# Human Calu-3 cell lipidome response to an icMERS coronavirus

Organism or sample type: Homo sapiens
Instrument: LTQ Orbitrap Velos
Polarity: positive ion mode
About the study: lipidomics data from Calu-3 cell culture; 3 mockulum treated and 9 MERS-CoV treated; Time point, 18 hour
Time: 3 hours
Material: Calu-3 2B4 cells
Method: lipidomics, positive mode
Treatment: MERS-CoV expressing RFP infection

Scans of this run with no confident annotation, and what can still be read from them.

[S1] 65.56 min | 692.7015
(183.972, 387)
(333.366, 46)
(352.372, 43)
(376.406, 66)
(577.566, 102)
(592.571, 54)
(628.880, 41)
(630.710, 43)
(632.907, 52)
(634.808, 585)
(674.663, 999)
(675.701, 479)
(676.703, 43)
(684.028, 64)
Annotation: Likely inorganic or metal-containing ion. (p = 0.65)

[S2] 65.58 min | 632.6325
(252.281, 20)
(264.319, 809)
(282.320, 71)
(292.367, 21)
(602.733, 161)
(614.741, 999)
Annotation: The ion is C42H82NO2+. This scan alone may not settle the call. Some main peaks are unassigned, so the spectrum may be mixed.

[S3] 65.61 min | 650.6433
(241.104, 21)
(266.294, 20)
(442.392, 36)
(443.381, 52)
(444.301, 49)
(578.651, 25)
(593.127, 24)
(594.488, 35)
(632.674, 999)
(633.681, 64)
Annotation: The ion is C42H84NO3+. This scan alone may not settle the call.

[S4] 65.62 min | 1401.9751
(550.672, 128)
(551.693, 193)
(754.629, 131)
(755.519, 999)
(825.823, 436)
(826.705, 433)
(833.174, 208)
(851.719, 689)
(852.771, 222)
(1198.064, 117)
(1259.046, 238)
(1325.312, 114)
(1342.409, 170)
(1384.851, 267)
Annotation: Ion formula probably C77H143O17P2+. Another ion of the same compound would help confirm this. Some main peaks are unassigned, so the spectrum may be mixed.

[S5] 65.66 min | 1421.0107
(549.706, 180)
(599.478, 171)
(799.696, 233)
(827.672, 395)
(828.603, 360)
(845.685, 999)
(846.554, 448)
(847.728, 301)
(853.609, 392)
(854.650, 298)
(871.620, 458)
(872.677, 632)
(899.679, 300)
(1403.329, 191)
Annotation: Ion formula probably C77H146NO17P2+. The selected precursor is its M+2 isotope peak.

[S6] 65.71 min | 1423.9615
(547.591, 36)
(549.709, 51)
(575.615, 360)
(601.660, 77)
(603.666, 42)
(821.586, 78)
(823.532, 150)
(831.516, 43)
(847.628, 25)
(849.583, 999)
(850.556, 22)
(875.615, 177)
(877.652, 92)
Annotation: Ion formula probably C77H142NaO17P2+. This scan alone may not settle the call. Some main peaks are unassigned, so the spectrum may be mixed.

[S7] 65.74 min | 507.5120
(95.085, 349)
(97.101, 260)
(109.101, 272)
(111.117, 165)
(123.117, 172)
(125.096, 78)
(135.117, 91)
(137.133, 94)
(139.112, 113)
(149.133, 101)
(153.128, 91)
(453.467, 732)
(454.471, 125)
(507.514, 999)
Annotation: Ion formula probably C34H67O2+. (p = 0.52).
Peak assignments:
- 95.085 = C7H11+
- 97.101 = C7H13+
- 109.101 = C8H13+
- 111.117 = C8H15+
- 123.117 = C9H15+
- 125.096 = C8H13O+
- 135.117 = C10H15+
- 137.133 = C10H17+
- 139.112 = C9H15O+
- 149.133 = C11H17+
- 153.128 = C10H17O+
- 453.467 = C30H61O2+ (loss of C4H6)
- 507.514 = C34H67O2+ precursor

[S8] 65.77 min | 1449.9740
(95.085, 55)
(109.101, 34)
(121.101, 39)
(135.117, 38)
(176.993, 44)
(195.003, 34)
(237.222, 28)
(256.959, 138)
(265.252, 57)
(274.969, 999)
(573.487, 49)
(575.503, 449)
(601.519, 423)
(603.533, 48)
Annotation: Ion formula probably C79H144NaO17P2+. (p = 0.64).
Peak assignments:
- 95.085 = C7H11+
- 176.993 = C3H7NaO5P+
- 256.959 = C3H8NaO8P2+
- 265.252 = C18H33O+
- 274.969 = C3H10NaO9P2+

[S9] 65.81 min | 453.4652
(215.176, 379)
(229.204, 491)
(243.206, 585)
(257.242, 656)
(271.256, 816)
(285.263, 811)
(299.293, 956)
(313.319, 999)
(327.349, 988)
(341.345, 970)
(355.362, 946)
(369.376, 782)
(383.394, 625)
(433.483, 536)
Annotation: Ion formula probably C30H61O2+. This scan alone may not settle the call. Some main peaks are unassigned, so the spectrum may be mixed.

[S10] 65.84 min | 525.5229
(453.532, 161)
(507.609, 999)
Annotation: Likely inorganic or metal-containing ion. (p = 0.65)

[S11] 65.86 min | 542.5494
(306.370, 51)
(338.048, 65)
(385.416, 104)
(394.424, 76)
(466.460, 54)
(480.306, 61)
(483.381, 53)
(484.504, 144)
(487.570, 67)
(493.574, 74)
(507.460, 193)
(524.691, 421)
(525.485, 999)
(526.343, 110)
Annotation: Ion formula probably C34H72NO3+. This scan alone may not settle the call. Some main peaks are unassigned, so the spectrum may be mixed.

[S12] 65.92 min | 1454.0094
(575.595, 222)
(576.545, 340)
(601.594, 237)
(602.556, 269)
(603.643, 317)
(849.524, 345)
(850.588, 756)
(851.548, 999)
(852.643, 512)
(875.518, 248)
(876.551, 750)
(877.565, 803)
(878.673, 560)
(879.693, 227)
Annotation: Ion formula probably C81H147O17P2+. Another ion of the same compound would help confirm this. Some main peaks are unassigned, so the spectrum may be mixed.

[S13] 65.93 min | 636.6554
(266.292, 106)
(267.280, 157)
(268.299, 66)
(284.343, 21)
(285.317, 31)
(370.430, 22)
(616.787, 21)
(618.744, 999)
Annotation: Likely inorganic or metal-containing ion. This scan alone may not settle the call. (p = 0.78)

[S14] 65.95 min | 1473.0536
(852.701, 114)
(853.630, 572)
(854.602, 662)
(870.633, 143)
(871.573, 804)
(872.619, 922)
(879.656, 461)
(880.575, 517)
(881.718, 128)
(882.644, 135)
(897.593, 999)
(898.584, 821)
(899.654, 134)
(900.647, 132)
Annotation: Ion formula probably C81H152NO17P2+. This scan alone may not settle the call. Some main peaks are unassigned, so the spectrum may be mixed.

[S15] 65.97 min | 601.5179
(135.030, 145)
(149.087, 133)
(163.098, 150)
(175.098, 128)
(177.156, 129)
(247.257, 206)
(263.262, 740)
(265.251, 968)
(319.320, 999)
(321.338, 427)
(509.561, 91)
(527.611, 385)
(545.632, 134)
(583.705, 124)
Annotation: Ion formula probably C39H69O4+. This scan alone may not settle the call.

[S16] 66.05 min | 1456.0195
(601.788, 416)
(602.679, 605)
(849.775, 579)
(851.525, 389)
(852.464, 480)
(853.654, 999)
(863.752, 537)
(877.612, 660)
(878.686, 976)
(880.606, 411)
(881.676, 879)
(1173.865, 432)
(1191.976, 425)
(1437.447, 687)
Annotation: Ion formula probably C81H149O17P2+. Another ion of the same compound would help confirm this. Some main peaks are unassigned, so the spectrum may be mixed.

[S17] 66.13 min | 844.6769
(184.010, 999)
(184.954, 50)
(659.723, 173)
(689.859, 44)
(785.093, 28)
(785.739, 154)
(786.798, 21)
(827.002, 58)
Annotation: Ion formula probably C48H95NO8P+. This scan alone may not settle the call.

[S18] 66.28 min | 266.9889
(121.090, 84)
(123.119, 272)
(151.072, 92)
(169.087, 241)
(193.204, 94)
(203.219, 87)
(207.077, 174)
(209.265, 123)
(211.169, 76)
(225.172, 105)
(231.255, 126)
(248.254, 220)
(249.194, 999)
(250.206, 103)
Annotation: Likely inorganic or metal-containing ion. This scan alone may not settle the call. (p = 0.78)

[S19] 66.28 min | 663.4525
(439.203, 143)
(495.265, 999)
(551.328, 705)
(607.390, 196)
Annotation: [M+H]+ of C42H63O4P; probably Tris(2,4-di-tert-butylphenyl)phosphate, CC(C)(C)c1ccc(OP(=O)(Oc2ccc(C(C)(C)C)cc2C(C)(C)C)Oc2ccc(C(C)(C)C)cc2C(C)(C)C)c(C(C)(C)C)c1 or a near isomer. (p = 0.75).
Peak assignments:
- 439.203 = C26H32O4P+
- 495.265 = C30H40O4P+
- 551.328 = C34H48O4P+
- 607.390 = C38H56O4P+ (loss of C4H8)
Structure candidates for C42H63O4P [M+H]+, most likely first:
- Tris(2,4-di-tert-butylphenyl)phosphate, CC(C)(C)c1ccc(OP(=O)(Oc2ccc(C(C)(C)C)cc2C(C)(C)C)Oc2ccc(C(C)(C)C)cc2C(C)(C)C)c(C(C)(C)C)c1 (0.40)
- tris(3,5-ditert-butylphenyl) phosphate, CC(C)(C)c1cc(OP(=O)(Oc2cc(C(C)(C)C)cc(C(C)(C)C)c2)Oc2cc(C(C)(C)C)cc(C(C)(C)C)c2)cc(C(C)(C)C)c1 (0.04)
- something else (0.56)

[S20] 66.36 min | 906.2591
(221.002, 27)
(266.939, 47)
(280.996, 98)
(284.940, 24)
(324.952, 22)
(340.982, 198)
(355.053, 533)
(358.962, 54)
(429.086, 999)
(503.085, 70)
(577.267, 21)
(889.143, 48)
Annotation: Likely siloxane background ion. This scan alone may not settle the call. (p = 0.93)

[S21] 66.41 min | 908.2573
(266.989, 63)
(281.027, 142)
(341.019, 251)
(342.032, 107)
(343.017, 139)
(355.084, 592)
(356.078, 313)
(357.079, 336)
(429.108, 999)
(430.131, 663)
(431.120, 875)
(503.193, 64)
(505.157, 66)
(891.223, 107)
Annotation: Likely siloxane background ion. This scan alone may not settle the call. (p = 0.93)

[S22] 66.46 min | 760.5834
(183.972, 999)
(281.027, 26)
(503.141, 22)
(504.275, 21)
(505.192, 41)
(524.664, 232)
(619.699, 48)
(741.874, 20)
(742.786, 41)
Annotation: Ion formula probably C42H83NO8P+. This scan alone may not settle the call. Some main peaks are unassigned, so the spectrum may be mixed.

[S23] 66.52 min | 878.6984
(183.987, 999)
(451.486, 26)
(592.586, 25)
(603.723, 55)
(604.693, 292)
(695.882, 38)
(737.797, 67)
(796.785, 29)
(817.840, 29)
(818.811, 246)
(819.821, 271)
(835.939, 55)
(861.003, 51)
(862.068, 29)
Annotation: Ion formula probably C52H97NO7P+.

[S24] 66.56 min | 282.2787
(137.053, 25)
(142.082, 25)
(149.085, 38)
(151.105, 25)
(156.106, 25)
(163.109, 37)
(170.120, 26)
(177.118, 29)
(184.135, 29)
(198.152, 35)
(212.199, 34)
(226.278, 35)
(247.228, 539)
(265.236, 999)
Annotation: Ion formula probably C18H36NO+. Some main peaks are unassigned, so the spectrum may be mixed.

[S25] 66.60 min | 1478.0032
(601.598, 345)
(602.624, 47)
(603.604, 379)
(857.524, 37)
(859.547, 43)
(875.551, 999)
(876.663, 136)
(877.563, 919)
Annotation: Ion formula probably C81H148NaO17P2+. This scan alone may not settle the call. Some main peaks are unassigned, so the spectrum may be mixed.

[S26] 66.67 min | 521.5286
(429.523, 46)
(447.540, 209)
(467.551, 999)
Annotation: Ion formula probably C35H69O2+. Another ion of the same compound would help confirm this. Some main peaks are unassigned, so the spectrum may be mixed.

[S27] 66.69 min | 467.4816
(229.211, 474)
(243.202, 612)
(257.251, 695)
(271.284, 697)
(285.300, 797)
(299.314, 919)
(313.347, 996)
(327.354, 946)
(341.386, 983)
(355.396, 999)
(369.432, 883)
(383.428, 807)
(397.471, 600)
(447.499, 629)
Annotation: Ion formula probably C31H63O2+. This scan alone may not settle the call. Some main peaks are unassigned, so the spectrum may be mixed.

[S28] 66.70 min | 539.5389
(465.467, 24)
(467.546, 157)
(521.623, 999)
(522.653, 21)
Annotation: Ion formula probably C35H71O3+. Another ion of the same compound would help confirm this. Some main peaks are unassigned, so the spectrum may be mixed.

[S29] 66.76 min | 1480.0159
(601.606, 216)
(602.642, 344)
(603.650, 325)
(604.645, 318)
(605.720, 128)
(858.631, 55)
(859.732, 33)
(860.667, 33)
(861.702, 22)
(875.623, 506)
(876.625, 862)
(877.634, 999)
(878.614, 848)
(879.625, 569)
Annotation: Ion formula probably C81H148NaO17P2+. The selected precursor is its M+2 isotope peak.
